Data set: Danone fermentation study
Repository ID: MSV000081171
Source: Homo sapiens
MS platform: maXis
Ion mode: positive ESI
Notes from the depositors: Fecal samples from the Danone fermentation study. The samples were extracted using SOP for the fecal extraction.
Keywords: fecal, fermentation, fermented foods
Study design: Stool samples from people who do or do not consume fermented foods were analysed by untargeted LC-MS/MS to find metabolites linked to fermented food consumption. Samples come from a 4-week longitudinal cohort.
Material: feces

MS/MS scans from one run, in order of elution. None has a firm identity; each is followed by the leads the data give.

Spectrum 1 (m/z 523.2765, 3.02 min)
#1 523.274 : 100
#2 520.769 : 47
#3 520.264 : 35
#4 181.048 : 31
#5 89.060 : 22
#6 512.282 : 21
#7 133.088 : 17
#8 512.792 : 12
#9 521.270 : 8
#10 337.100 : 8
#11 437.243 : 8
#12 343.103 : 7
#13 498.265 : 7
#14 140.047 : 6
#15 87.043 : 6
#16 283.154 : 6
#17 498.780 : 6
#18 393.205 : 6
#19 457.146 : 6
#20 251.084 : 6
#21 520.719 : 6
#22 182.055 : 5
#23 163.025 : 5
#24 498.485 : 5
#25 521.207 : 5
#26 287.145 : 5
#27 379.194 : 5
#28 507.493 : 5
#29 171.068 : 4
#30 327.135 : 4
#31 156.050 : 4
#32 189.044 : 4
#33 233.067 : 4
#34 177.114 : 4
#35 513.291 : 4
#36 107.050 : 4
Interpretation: Fragments with one fitting formula: 107.050 C7H7O+, 89.060 C4H9O2+. Possible markers: 89.060 (polyethylene glycol unit).

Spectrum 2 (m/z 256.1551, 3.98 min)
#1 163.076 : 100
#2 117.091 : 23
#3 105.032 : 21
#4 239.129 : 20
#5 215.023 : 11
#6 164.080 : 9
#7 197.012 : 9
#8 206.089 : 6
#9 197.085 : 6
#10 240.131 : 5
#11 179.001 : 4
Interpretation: Neutral losses: NH3 to 239.129. Tentative composition C13H22NO4+. Another ion of the same compound would help confirm this.

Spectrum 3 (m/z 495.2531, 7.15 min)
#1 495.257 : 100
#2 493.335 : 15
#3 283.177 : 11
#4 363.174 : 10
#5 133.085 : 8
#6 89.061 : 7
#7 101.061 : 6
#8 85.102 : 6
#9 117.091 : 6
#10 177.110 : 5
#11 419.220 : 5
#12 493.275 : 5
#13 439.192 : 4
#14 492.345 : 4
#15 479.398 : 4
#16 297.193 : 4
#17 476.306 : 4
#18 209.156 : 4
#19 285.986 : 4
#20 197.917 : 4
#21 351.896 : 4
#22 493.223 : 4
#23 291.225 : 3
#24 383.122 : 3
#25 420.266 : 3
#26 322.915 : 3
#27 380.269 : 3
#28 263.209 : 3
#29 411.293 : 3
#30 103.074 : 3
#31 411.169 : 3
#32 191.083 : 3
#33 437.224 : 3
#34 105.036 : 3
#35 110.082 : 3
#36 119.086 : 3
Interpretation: Neutral losses: C4H8 to 439.192. Fragments with one fitting formula: 119.086 C9H11+, 117.091 C6H13O2+.

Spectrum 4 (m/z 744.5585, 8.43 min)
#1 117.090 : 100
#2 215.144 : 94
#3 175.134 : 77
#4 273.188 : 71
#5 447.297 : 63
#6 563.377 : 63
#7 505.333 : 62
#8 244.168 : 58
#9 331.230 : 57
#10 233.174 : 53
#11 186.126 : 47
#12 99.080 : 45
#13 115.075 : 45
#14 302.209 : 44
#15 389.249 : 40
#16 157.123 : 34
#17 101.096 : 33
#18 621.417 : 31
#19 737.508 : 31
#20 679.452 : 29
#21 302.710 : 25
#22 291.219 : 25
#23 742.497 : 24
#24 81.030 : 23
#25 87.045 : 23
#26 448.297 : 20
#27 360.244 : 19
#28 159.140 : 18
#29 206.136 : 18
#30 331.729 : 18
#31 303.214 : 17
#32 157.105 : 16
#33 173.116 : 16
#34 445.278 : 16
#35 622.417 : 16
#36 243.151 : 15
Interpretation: Tentative composition C41H78NO10+. This scan alone may not settle the call.

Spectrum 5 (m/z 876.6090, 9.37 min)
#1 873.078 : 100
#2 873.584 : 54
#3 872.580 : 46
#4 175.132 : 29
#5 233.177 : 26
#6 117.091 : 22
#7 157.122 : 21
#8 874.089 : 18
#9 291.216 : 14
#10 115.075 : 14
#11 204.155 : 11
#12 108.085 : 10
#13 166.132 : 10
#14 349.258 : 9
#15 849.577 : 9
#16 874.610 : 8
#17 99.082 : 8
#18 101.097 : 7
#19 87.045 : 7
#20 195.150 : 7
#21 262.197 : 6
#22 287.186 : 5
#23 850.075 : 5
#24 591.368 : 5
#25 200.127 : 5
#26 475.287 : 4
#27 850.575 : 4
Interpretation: Fragments with one fitting formula: 157.122 C9H17O2+, 117.091 C6H13O2+, 87.045 C4H7O2+.

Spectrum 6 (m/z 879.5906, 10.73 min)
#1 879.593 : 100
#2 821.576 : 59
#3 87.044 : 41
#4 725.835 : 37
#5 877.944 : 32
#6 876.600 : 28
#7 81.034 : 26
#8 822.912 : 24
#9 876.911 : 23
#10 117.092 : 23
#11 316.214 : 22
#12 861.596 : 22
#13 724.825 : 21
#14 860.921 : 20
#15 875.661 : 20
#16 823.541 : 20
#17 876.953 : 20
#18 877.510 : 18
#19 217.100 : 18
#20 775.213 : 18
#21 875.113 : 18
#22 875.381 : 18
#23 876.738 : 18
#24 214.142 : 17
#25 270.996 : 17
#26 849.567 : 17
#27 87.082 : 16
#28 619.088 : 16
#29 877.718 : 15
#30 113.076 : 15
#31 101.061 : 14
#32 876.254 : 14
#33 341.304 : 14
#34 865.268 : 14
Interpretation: Fragments with one fitting formula: 87.044 C4H7O2+, 81.034 C5H5O+.

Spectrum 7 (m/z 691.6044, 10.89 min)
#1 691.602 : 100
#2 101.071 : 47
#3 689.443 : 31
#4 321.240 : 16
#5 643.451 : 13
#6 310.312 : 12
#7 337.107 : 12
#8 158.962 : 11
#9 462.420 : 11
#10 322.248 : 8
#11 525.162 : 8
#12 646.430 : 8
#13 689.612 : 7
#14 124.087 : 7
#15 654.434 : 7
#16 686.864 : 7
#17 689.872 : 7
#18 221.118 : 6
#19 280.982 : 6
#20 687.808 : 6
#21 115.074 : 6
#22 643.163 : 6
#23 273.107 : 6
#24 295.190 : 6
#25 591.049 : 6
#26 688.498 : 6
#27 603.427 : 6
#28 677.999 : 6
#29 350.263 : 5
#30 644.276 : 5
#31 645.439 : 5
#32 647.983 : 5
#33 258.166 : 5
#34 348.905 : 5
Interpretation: Fragments with one fitting formula: 124.087 C6H10N3+, 101.071 C4H9N2O+.

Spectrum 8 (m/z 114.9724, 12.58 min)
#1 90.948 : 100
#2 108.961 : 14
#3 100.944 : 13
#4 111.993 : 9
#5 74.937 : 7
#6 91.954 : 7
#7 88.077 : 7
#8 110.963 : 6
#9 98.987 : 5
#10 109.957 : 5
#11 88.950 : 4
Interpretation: Likely inorganic or metal-containing ion.
